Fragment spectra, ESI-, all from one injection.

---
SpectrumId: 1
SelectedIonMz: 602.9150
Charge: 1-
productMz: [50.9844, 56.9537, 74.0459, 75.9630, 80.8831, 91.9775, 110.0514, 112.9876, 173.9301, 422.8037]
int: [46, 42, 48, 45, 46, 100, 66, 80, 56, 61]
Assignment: Likely inorganic or metal-containing ion. Eluted at 26.6 min. Energy setting: 27.5.

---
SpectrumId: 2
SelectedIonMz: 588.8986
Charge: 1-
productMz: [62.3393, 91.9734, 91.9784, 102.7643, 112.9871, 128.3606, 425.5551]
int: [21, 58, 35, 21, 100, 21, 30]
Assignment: Likely inorganic or metal-containing ion. Eluted at 27.2 min. Energy setting: 27.5.

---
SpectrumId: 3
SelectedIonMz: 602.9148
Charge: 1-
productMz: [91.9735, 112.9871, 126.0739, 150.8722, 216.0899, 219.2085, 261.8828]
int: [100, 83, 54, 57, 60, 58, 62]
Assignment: Likely inorganic or metal-containing ion. Eluted at 26.2 min. Energy setting: 27.5.

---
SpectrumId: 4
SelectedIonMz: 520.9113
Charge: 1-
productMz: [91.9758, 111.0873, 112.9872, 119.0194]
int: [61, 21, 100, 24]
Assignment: Likely inorganic or metal-containing ion. Eluted at 27.1 min. Energy setting: 27.5.

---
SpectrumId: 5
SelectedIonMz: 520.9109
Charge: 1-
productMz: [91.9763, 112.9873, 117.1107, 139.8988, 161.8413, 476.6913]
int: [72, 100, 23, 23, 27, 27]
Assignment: Likely inorganic or metal-containing ion. Eluted at 26.7 min. Energy setting: 27.5.

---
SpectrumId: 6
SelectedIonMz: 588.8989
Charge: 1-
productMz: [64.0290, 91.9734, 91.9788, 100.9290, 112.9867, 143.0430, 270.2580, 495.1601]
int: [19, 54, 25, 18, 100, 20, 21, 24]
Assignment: Likely inorganic or metal-containing ion. A better scan would help confirm this. Eluted at 26.8 min. Energy setting: 27.5.

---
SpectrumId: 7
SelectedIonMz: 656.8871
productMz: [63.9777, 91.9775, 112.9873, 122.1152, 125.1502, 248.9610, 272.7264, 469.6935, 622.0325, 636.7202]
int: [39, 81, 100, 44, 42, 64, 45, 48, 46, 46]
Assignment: Likely inorganic or metal-containing ion. Eluted at 26.9 min. Energy setting: 27.5.

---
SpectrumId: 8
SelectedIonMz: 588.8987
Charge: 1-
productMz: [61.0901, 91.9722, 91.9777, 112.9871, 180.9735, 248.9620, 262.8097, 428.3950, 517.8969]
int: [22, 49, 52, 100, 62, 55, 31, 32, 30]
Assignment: Likely inorganic or metal-containing ion. Eluted at 26.4 min. Energy setting: 27.5.

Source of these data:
Organism or sample type: Mus musculus
Instrument: Thermo Q Exactive Orbitrap
Study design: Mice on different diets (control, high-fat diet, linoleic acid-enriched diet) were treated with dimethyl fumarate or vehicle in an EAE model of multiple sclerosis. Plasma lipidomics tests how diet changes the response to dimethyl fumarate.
Medium: linoleic acid-enriched diet
Treatment: dimethyl fumarate
Material: blood plasma
Sample: chromatography: Reversed phase; Thermo Acclaim C30 (150 x 2.1mm,3um); diet: LA
Title: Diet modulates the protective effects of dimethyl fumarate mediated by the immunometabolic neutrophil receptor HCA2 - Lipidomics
